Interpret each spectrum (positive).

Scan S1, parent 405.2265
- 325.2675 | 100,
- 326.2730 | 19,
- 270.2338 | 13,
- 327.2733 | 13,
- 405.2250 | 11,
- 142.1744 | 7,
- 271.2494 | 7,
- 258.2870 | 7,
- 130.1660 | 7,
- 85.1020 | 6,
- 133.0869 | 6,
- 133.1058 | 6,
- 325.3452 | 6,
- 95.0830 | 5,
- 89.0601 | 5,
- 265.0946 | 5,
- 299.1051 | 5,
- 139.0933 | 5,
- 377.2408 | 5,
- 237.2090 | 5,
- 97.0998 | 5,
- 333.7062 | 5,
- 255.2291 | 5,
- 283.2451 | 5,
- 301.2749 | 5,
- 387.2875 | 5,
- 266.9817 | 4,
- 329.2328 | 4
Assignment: Ion formula C18H38NaO6S+; adduct and structure open. This ion alone may not settle the call. Some main peaks are unassigned, so the spectrum may be mixed. Observed at 406 s.

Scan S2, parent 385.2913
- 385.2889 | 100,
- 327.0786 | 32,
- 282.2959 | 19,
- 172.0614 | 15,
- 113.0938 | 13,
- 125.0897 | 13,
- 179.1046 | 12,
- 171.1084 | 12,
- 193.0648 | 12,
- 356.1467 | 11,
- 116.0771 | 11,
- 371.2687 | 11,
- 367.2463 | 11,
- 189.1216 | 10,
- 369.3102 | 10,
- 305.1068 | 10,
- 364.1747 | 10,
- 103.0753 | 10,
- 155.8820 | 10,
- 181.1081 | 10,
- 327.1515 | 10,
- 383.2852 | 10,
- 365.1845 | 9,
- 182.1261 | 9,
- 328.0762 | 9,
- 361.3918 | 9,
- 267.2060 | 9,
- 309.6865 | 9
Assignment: Ion formula C20H42NaO5+; adduct and structure open. This ion alone may not settle the call. Some main peaks are unassigned, so the spectrum may be mixed. Observed at 359 s.

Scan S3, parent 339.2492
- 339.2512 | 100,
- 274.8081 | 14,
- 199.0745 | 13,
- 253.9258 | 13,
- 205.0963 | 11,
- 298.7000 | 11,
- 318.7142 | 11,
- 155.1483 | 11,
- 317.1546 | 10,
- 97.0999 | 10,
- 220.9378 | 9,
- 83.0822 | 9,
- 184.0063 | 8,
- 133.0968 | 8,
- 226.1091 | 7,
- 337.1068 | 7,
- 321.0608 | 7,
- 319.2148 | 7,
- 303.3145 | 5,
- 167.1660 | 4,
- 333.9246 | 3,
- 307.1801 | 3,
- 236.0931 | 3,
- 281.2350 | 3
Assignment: Ion formula probably C18H36NaO4+. This spectrum alone may not be enough to confirm it. Observed at 459 s.

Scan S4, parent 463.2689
- 383.3125 | 100 C21H44NaO4+,
- 384.3116 | 33,
- 463.2659 | 20 C21H44NaO7S+ (precursor),
- 461.3256 | 9,
- 385.3120 | 8,
- 323.1908 | 7,
- 425.3402 | 7,
- 131.0977 | 7,
- 322.2552 | 7,
- 427.3108 | 7,
- 149.0199 | 7,
- 258.9811 | 7,
- 427.2327 | 7,
- 189.1628 | 6 C14H21+,
- 141.1596 | 6,
- 151.0946 | 6,
- 456.1648 | 6,
- 433.7535 | 6,
- 199.1447 | 6,
- 103.0714 | 6,
- 321.1641 | 6,
- 255.2288 | 5,
- 371.2461 | 5,
- 254.1445 | 5,
- 431.2813 | 5,
- 330.1719 | 5,
- 402.7674 | 5,
- 444.3039 | 5
Assignment: Ion formula probably C21H44NaO7S+. This ion alone may not settle the call. Observed at 444 s.

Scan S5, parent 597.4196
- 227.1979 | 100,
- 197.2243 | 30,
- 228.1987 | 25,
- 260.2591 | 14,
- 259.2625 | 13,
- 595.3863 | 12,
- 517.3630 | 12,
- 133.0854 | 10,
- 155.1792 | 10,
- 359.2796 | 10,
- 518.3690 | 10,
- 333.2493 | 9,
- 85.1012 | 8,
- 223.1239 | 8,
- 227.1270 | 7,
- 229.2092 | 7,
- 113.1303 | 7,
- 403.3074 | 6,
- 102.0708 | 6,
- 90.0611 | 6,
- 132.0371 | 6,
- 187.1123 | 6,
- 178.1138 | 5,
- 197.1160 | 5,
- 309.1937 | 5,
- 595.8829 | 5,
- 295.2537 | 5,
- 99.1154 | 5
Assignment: Ion formula probably C30H61O11+. This scan alone may not settle the call. Some main peaks are unassigned, so the spectrum may be mixed. Observed at 389 s.

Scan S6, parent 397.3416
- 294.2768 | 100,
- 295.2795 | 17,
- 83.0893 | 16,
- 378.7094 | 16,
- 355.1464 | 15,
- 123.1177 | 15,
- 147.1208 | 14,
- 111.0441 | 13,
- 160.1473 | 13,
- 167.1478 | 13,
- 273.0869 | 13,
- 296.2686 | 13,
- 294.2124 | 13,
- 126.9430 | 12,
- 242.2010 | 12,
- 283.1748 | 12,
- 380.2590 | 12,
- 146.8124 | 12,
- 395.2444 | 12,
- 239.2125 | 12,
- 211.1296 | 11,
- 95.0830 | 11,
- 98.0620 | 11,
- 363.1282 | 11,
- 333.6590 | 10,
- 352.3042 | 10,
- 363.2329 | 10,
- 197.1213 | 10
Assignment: Ion formula probably C23H45N2O3+. Observed at 337 s.

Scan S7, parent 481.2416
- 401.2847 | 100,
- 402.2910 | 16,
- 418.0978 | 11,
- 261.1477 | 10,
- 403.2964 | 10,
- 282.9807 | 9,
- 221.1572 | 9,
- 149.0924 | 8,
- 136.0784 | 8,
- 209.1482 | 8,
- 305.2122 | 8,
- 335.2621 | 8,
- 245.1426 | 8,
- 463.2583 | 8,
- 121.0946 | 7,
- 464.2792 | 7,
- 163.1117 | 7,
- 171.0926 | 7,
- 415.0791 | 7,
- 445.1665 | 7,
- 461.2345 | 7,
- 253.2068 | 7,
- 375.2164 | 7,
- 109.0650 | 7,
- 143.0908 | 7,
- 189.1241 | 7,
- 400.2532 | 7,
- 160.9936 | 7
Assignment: Precursor loses SO3 to 401.2847. By mass alone: 163.1117 C11H15O+, 109.0650 C7H9O+. Observed at 331 s.

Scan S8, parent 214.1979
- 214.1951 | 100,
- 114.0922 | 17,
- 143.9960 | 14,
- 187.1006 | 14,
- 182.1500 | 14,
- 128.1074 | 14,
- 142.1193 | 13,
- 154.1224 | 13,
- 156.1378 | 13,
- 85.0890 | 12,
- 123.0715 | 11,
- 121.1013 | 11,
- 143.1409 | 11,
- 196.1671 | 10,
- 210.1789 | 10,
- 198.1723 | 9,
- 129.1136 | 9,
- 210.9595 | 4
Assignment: Unassigned. Observed at 393 s.

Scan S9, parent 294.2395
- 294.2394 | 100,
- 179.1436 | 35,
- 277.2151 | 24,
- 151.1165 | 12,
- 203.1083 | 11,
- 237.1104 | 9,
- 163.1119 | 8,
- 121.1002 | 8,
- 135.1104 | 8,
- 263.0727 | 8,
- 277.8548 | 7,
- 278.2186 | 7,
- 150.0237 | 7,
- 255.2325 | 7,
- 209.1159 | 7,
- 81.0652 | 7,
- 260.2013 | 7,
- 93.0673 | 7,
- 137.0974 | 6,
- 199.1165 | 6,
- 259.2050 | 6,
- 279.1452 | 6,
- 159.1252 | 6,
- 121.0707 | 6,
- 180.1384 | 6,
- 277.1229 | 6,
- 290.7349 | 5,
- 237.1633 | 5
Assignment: Ion formula probably C16H33NNaO2+. This ion alone may not settle the call. Observed at 374 s.

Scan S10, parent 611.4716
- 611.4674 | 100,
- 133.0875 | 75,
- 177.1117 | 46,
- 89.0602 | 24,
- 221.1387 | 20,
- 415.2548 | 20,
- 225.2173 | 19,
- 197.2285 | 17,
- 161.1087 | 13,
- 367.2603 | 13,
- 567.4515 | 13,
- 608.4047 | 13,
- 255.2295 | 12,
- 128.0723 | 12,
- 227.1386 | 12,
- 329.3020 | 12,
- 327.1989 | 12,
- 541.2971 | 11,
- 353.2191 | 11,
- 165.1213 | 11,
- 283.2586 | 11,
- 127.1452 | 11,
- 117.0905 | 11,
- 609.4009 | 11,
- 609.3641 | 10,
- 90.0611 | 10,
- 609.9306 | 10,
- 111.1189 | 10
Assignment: Ion formula probably C32H67O10+. This spectrum alone may not be enough to confirm it. Observed at 446 s.

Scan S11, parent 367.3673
- 367.3682 | 100 C23H47N2O+ (precursor),
- 322.3074 | 73 C21H40NO+,
- 323.3143 | 23,
- 106.0854 | 21,
- 324.3218 | 12,
- 91.0542 | 6 C7H7+,
- 107.1082 | 5,
- 182.1640 | 5,
- 88.0725 | 5,
- 145.0788 | 4,
- 180.1146 | 4,
- 347.2412 | 4,
- 152.1374 | 4,
- 322.1589 | 4,
- 351.3391 | 4,
- 86.0988 | 4,
- 133.0999 | 4 C10H13+,
- 265.2797 | 4,
- 306.2368 | 4,
- 171.1190 | 4,
- 175.1312 | 4,
- 328.1883 | 4,
- 345.2175 | 4,
- 116.8775 | 3,
- 134.0388 | 3,
- 254.2333 | 3,
- 190.1155 | 3,
- 344.1956 | 3
Assignment: Ion C23H47N2O+, likely [M+H]+ of C23H46N2O; structure open. Observed at 372 s.
Structure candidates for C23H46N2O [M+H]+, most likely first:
N-[3-(dimethylamino)propyl]octadec-9-enamide, CCCCCCCCC=CCCCCCCCC(=O)NCCCN(C)C 30%
other 70%

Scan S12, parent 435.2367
- 355.2805 | 100 C19H40NaO4+,
- 356.2837 | 42,
- 435.2363 | 18 C19H40NaO7S+ (precursor),
- 357.2917 | 12,
- 395.1757 | 5,
- 133.0843 | 4,
- 214.1273 | 4,
- 370.2204 | 4,
- 83.0858 | 4,
- 334.1765 | 4,
- 353.1747 | 4,
- 89.0583 | 4,
- 351.6931 | 4,
- 395.2002 | 4,
- 352.2563 | 4,
- 153.0607 | 4,
- 388.7998 | 3,
- 334.3499 | 3,
- 239.2006 | 3,
- 397.3165 | 3,
- 391.1631 | 3,
- 140.0706 | 3,
- 399.3518 | 3,
- 88.0483 | 3,
- 297.8452 | 3,
- 396.2117 | 3,
- 397.2372 | 3,
- 283.1921 | 3
Assignment: [M+Na]+ of C19H40O7S; a weak lead is 2-[2-(2-tridecoxyethoxy)ethoxy]ethyl hydrogen sulfate, CCCCCCCCCCCCCOCCOCCOCCOS(=O)(=O)O or something close to it. Observed at 386 s.
Structure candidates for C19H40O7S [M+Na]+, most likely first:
2-[2-(2-tridecoxyethoxy)ethoxy]ethyl hydrogen sulfate, CCCCCCCCCCCCCOCCOCCOCCOS(=O)(=O)O 69%
other 31%

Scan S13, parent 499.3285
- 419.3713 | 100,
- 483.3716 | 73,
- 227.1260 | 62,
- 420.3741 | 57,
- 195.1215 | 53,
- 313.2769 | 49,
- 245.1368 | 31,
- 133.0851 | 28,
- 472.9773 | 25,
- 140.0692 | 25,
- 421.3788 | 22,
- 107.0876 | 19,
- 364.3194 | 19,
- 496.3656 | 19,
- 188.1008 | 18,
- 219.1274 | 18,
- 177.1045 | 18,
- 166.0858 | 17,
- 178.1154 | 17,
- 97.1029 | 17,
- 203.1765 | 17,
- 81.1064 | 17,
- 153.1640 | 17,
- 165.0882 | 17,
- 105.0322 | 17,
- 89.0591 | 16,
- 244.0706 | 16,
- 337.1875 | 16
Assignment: Precursor loses SO3 to 419.3713. By mass alone: 153.1640 C11H21+, 89.0591 C4H9O2+. Observed at 479 s.

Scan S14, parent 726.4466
- 275.2572 | 100 C16H35O3+,
- 107.0698 | 95 C4H11O3+,
- 292.2823 | 93,
- 355.2120 | 77,
- 297.2377 | 67,
- 372.2388 | 40,
- 377.1946 | 27,
- 187.0267 | 26 C4H11O6S+,
- 293.2839 | 26,
- 356.2128 | 25,
- 276.2582 | 10,
- 357.2177 | 10,
- 373.2419 | 10,
- 723.3981 | 6,
- 462.0290 | 6,
- 123.0802 | 5 C8H11O+,
- 356.2777 | 5 C20H38NO4+,
- 293.3248 | 5,
- 209.0866 | 5,
- 294.2849 | 5,
- 108.0737 | 5,
- 89.0582 | 5,
- 111.0776 | 5,
- 217.2359 | 5,
- 275.1253 | 5 C16H19O4+,
- 277.2585 | 5,
- 268.1554 | 4,
- 191.1470 | 4 C10H23OS+
Assignment: Ion formula probably C32H72NO12S2+. This ion alone may not settle the call. Observed at 346 s.

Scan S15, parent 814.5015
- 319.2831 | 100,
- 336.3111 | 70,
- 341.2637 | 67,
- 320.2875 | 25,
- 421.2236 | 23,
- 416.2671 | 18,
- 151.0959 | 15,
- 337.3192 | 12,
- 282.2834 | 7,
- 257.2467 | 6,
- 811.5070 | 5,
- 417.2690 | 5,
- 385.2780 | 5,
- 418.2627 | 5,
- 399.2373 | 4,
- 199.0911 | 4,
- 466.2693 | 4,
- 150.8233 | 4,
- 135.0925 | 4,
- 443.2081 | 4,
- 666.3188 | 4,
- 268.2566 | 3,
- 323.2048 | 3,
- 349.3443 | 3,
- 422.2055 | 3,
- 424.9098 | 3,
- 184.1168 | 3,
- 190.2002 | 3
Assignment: Ion formula probably C36H80NO14S2+. This ion alone may not settle the call. Some main peaks are unassigned, so the spectrum may be mixed. Observed at 352 s.

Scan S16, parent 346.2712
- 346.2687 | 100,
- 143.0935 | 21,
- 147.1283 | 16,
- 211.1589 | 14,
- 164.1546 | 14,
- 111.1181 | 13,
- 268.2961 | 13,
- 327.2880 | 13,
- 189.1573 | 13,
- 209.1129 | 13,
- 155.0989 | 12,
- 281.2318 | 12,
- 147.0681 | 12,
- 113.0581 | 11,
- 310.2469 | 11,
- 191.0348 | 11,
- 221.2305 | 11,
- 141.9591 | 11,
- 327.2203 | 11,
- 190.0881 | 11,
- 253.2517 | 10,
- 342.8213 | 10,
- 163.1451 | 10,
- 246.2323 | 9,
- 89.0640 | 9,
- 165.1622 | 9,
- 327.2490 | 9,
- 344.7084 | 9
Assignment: Ion formula probably C20H37NNaO2+. This ion alone may not settle the call. Observed at 400 s.

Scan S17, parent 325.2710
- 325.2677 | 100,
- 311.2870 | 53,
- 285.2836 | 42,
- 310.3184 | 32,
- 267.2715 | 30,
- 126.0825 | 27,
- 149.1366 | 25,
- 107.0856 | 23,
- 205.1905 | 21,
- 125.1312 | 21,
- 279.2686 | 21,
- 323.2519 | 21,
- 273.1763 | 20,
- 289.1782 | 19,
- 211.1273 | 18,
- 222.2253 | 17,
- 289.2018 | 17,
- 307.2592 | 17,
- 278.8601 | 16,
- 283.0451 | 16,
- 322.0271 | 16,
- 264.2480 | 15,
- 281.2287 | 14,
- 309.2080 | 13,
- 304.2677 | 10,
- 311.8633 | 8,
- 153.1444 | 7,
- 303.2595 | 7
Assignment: Precursor loses H2O to 307.2592. By mass alone: 125.1312 C9H17+, 107.0856 C8H11+. Observed at 456 s.

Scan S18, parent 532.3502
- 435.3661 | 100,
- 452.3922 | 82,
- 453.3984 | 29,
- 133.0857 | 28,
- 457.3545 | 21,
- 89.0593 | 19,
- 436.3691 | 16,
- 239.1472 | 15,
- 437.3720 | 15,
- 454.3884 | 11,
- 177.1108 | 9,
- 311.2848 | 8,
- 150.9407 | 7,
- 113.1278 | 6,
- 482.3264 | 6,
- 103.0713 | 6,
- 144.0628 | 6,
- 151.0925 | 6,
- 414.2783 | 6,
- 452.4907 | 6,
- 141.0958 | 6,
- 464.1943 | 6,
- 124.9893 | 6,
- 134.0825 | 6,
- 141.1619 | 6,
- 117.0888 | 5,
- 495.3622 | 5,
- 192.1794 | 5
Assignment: Ion C24H54NO9S+, likely [M+NH4]+ of C24H50O9S; structure open. Observed at 421 s.

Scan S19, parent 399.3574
- 296.2938 | 100 C19H38NO+,
- 399.3562 | 32 C23H47N2O3+ (precursor),
- 297.2967 | 30,
- 282.2801 | 7 C18H36NO+,
- 319.2839 | 6,
- 298.2982 | 4,
- 283.2858 | 3,
- 227.1964 | 3,
- 320.2846 | 3,
- 151.0953 | 2,
- 239.2449 | 2,
- 109.1038 | 2,
- 294.2470 | 2,
- 170.0363 | 2,
- 226.2885 | 2,
- 397.3085 | 2,
- 290.1794 | 2,
- 296.1357 | 2,
- 123.1157 | 2,
- 145.1218 | 2,
- 396.2987 | 2,
- 282.0959 | 2,
- 298.3428 | 2,
- 320.3737 | 2,
- 377.1720 | 2,
- 231.2132 | 2,
- 188.8539 | 2,
- 211.0636 | 2
Assignment: [M+H]+ of C23H46N2O3; probably pendecamaine, CCCCCCCCCCCCCCCC(=O)NCCC[N+](C)(C)CC(=O)[O-] or a near isomer. Class: Carboxylic acids and derivatives. Observed at 362 s.
Structure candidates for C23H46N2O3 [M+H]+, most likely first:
pendecamaine, CCCCCCCCCCCCCCCC(=O)NCCC[N+](C)(C)CC(=O)[O-] 77%
other 23%

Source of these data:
Sample origin: Homo sapiens
MS platform: maXis
Preparation in this study: Moist swabs (50% ethanol) extracted in ethanol-water 1:1; reverse phase C18 LC, positive electrospray on a maXis Impact HD QTOF; amitriptyline as internal standard.
Study design: Forensic study of skin chemistry from swabs of volunteers' hands (fingers and palm) and of their personal objects such as phones, keys and wallets. Samples come from many healthy volunteers, analysed by LC-MS/MS.
Sample: extract: ethanol-water (1:1); material: skin swab, ring finger; clinical group: healthy; method: C18 reverse phase, ESI positive, maXis Impact HD
Data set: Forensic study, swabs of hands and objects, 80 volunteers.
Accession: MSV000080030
